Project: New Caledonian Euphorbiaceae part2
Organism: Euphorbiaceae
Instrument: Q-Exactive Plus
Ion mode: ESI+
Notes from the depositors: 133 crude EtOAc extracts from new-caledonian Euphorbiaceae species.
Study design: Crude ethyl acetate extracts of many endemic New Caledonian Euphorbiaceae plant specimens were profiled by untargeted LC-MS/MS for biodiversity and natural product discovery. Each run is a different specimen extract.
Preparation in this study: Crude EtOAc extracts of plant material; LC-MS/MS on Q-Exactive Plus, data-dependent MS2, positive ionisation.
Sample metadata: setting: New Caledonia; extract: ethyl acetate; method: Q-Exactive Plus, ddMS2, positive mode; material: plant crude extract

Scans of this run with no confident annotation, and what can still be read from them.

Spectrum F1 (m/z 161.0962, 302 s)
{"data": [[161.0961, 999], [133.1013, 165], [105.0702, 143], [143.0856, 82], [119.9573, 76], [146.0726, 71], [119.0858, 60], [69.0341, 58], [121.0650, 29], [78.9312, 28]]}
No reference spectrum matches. Formula: undetermined. Low-mass fragments fit 143.0856 C11H11+, 121.0650 C8H9O+, 119.0858 C9H11+, 105.0702 C8H9+, 69.0341 C4H5O+.

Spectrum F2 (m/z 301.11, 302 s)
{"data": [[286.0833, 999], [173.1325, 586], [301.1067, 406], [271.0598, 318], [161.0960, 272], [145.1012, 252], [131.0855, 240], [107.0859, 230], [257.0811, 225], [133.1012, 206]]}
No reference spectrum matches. Formula: undetermined. Low-mass fragments fit 173.1325 C13H17+, 145.1012 C11H13+, 131.0855 C10H11+, 107.0859 C8H11+.

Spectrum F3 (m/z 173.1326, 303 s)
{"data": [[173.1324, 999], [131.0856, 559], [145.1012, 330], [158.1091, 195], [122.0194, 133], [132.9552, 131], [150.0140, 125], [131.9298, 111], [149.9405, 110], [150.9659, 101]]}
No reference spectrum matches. Formula: undetermined. Low-mass fragments fit 145.1012 C11H13+, 131.0856 C10H11+.

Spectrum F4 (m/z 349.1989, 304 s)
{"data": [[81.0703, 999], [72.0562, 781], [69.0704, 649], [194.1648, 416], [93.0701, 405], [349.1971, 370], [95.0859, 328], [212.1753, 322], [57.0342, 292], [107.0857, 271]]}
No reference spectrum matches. Formula: undetermined. Low-mass fragments fit 107.0857 C8H11+, 95.0859 C7H11+, 93.0701 C7H9+, 81.0703 C6H9+, 72.0562 C2H6N3+, 69.0704 C5H9+, 57.0342 C3H5O+.

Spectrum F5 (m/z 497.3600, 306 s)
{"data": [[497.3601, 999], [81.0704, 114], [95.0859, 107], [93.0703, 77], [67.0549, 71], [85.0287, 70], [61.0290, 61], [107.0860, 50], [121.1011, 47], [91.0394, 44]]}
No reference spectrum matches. Formula: undetermined. Low-mass fragments fit 107.0860 C8H11+, 95.0859 C7H11+, 93.0703 C7H9+, 91.0394 C3H7O3+, 85.0287 C4H5O2+, 81.0704 C6H9+, 67.0549 C5H7+, 61.0290 C2H5O2+.

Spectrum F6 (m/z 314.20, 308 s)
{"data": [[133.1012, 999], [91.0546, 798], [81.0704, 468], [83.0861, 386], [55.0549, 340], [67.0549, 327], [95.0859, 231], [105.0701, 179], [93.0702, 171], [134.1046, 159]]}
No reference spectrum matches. Formula: undetermined. Low-mass fragments fit 105.0701 C8H9+, 95.0859 C7H11+, 93.0702 C7H9+, 91.0546 C7H7+, 83.0861 C6H11+, 81.0704 C6H9+, 67.0549 C5H7+, 55.0549 C4H7+. Commonly read as 91.0546 (benzyl or tropylium), though other structures fit.

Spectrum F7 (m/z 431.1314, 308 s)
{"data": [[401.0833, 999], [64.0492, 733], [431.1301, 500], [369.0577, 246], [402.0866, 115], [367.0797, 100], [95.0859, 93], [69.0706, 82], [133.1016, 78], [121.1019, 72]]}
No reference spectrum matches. Formula: undetermined. Low-mass fragments fit 95.0859 C7H11+, 69.0706 C5H9+.

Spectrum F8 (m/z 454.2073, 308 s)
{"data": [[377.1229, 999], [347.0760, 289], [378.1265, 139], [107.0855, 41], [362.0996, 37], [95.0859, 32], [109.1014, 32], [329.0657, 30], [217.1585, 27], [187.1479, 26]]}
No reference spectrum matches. Formula: undetermined.

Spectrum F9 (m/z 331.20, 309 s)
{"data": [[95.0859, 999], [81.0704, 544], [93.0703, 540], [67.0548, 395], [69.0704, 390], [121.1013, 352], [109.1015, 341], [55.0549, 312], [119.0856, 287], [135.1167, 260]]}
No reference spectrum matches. Formula: undetermined. Low-mass fragments fit 119.0856 C9H11+, 109.1015 C8H13+, 95.0859 C7H11+, 93.0703 C7H9+, 81.0704 C6H9+, 69.0704 C5H9+, 67.0548 C5H7+.

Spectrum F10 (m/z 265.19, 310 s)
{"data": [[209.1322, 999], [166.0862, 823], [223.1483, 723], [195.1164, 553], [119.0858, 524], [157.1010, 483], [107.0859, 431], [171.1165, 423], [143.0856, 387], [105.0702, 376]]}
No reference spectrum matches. Formula: undetermined. Low-mass fragments fit 119.0858 C9H11+, 107.0859 C8H11+, 105.0702 C8H9+.

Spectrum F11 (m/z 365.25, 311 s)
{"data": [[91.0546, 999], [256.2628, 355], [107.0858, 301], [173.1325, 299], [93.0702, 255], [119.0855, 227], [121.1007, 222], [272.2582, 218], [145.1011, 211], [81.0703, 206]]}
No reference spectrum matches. Formula: undetermined. Low-mass fragments fit 173.1325 C13H17+, 145.1011 C11H13+, 119.0855 C9H11+, 107.0858 C8H11+, 93.0702 C7H9+, 91.0546 C7H7+, 81.0703 C6H9+. Commonly read as 91.0546 (benzyl or tropylium), though other structures fit.

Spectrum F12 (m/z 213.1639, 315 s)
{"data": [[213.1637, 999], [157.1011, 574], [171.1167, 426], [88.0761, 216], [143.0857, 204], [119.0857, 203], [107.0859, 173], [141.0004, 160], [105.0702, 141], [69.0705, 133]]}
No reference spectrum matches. Formula: undetermined. Low-mass fragments fit 171.1167 C13H15+, 157.1011 C12H13+, 143.0857 C11H11+, 119.0857 C9H11+, 107.0859 C8H11+, 105.0702 C8H9+, 69.0705 C5H9+.

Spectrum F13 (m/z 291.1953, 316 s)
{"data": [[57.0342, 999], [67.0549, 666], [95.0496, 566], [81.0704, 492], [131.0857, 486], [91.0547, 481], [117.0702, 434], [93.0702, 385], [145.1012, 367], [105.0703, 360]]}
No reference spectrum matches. Formula: undetermined. Low-mass fragments fit 145.1012 C11H13+, 131.0857 C10H11+, 117.0702 C9H9+, 105.0703 C8H9+, 95.0496 C6H7O+, 93.0702 C7H9+, 91.0547 C7H7+, 81.0704 C6H9+, 67.0549 C5H7+. Commonly read as 91.0547 (benzyl or tropylium), though other structures fit.

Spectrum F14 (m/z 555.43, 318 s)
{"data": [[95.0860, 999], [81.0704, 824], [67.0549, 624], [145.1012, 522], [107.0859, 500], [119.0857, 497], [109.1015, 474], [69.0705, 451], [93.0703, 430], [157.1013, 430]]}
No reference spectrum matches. Formula: undetermined. Low-mass fragments fit 157.1013 C12H13+, 145.1012 C11H13+, 119.0857 C9H11+, 109.1015 C8H13+, 107.0859 C8H11+, 95.0860 C7H11+, 93.0703 C7H9+, 81.0704 C6H9+, 69.0705 C5H9+, 67.0549 C5H7+.

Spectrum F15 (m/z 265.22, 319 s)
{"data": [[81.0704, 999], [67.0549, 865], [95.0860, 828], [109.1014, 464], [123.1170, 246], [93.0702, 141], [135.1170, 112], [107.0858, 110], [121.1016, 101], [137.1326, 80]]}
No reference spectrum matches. Formula: undetermined.

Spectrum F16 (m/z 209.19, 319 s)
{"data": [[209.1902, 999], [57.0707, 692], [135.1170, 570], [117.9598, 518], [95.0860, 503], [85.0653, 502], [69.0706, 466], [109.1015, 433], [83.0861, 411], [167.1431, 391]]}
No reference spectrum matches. Formula: undetermined. Low-mass fragments fit 167.1431 C11H19O+, 109.1015 C8H13+, 95.0860 C7H11+, 85.0653 C5H9O+, 83.0861 C6H11+, 69.0706 C5H9+.

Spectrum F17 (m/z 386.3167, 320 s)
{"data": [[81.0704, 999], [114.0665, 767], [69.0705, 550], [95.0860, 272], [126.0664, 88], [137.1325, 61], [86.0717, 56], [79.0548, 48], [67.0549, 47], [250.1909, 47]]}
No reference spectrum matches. Formula: undetermined. Low-mass fragments fit 137.1325 C10H17+, 126.0664 C5H8N3O+, 114.0665 C4H8N3O+, 95.0860 C7H11+, 86.0717 C3H8N3+, 81.0704 C6H9+, 69.0705 C5H9+.

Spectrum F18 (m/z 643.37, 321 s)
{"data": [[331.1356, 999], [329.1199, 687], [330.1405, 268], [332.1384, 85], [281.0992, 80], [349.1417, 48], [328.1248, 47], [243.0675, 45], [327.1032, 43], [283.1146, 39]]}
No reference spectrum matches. Formula: undetermined.

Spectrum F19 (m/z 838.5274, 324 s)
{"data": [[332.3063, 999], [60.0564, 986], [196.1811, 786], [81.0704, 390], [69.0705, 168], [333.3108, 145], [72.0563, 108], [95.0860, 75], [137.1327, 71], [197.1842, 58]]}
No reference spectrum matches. Formula: undetermined. Low-mass fragments fit 137.1327 C10H17+, 95.0860 C7H11+, 81.0704 C6H9+, 69.0705 C5H9+.

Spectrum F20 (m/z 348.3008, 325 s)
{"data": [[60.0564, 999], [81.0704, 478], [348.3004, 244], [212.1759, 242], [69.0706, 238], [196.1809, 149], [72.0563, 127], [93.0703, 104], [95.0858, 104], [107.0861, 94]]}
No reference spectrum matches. Formula: undetermined. Low-mass fragments fit 107.0861 C8H11+, 95.0858 C7H11+, 93.0703 C7H9+, 81.0704 C6H9+, 69.0706 C5H9+.

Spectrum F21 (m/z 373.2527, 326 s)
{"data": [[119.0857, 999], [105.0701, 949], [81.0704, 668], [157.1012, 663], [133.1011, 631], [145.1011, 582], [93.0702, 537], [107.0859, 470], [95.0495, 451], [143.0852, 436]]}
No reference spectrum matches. Formula: undetermined. Low-mass fragments fit 157.1012 C12H13+, 145.1011 C11H13+, 119.0857 C9H11+, 107.0859 C8H11+, 105.0701 C8H9+, 95.0495 C6H7O+, 93.0702 C7H9+, 81.0704 C6H9+.

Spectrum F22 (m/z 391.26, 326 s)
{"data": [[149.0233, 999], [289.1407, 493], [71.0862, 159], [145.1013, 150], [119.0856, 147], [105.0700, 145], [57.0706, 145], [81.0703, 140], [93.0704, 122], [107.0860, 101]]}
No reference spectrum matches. Formula: undetermined. Low-mass fragments fit 145.1013 C11H13+, 119.0856 C9H11+, 107.0860 C8H11+, 105.0700 C8H9+, 93.0704 C7H9+, 81.0703 C6H9+, 71.0862 C5H11+.

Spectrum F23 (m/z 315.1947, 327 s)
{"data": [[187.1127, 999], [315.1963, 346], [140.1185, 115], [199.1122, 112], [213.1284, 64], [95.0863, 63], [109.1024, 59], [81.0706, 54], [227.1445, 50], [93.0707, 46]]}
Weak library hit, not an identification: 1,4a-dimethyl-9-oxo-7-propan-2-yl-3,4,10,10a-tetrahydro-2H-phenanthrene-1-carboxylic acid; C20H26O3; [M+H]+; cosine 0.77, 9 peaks. Formula: undetermined. Low-mass fragments fit 140.1185 C7H14N3+, 81.0706 C6H9+.

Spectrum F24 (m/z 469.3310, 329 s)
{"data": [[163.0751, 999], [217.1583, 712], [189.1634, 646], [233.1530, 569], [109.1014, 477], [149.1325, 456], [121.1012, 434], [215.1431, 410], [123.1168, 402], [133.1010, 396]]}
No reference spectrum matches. Formula: undetermined. Low-mass fragments fit 149.1325 C11H17+, 123.1168 C9H15+, 109.1014 C8H13+.

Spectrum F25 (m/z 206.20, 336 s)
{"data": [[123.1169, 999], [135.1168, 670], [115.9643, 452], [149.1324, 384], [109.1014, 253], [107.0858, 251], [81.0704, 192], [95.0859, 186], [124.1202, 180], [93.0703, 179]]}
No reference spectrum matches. Formula: undetermined.

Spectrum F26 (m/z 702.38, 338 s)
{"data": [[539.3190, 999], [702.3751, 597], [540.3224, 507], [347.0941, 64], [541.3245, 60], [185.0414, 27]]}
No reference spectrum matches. Formula: undetermined.

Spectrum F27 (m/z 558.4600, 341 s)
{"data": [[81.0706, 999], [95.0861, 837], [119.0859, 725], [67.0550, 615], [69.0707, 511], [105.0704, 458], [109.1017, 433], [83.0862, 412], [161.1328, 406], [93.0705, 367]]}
Ion formula C36H61O4+; adduct and structure open. The selected precursor is its M+1 isotope peak. Estimated probability 0.95.

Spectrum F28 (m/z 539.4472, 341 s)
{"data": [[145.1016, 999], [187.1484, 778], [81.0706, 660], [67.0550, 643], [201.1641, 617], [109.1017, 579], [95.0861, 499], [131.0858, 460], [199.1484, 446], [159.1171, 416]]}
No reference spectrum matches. Formula: undetermined. Low-mass fragments fit 159.1171 C12H15+, 145.1016 C11H13+, 131.0858 C10H11+, 109.1017 C8H13+, 95.0861 C7H11+.

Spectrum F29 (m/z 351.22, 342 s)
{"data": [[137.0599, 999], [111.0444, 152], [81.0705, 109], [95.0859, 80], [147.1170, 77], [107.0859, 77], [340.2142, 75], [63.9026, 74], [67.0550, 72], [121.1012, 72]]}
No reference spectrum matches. Formula: undetermined. Low-mass fragments fit 147.1170 C11H15+, 111.0444 C6H7O2+, 107.0859 C8H11+, 95.0859 C7H11+, 81.0705 C6H9+, 67.0550 C5H7+.

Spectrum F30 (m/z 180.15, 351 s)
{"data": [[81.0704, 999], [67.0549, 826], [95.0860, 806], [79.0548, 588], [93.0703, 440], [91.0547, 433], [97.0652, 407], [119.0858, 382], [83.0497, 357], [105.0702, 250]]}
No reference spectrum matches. Formula: undetermined. Low-mass fragments fit 119.0858 C9H11+, 105.0702 C8H9+, 95.0860 C7H11+, 93.0703 C7H9+, 91.0547 C7H7+, 81.0704 C6H9+, 79.0548 C6H7+, 67.0549 C5H7+. Commonly read as 91.0547 (benzyl or tropylium), though other structures fit.

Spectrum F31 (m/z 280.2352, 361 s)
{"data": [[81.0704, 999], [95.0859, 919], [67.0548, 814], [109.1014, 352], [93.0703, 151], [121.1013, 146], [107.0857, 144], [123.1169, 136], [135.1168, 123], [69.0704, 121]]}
Ion formula C18H31O2+; adduct and structure open. Likely class: Fatty Acyls. The selected precursor is its M+1 isotope peak. Estimated probability 0.98.

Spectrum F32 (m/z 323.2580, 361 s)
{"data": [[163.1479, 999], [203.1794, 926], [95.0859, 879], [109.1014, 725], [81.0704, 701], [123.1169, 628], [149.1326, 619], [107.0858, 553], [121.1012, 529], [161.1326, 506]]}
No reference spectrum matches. Formula: undetermined. Low-mass fragments fit 163.1479 C12H19+, 161.1326 C12H17+, 149.1326 C11H17+, 123.1169 C9H15+, 109.1014 C8H13+, 107.0858 C8H11+, 95.0859 C7H11+, 81.0704 C6H9+.

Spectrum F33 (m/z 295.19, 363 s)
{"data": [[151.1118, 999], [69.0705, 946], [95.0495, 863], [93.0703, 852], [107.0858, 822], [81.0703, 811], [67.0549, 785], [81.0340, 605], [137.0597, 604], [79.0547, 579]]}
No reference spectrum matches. Formula: undetermined. Low-mass fragments fit 151.1118 C10H15O+, 107.0858 C8H11+, 95.0495 C6H7O+, 93.0703 C7H9+, 81.0703 C6H9+, 81.0340 C5H5O+, 79.0547 C6H7+, 69.0705 C5H9+, 67.0549 C5H7+.

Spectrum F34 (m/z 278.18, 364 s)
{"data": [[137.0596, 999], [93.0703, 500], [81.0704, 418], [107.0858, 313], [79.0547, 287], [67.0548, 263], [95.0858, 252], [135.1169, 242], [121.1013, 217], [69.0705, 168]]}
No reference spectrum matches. Formula: undetermined. Low-mass fragments fit 69.0705 C5H9+, 67.0548 C5H7+.
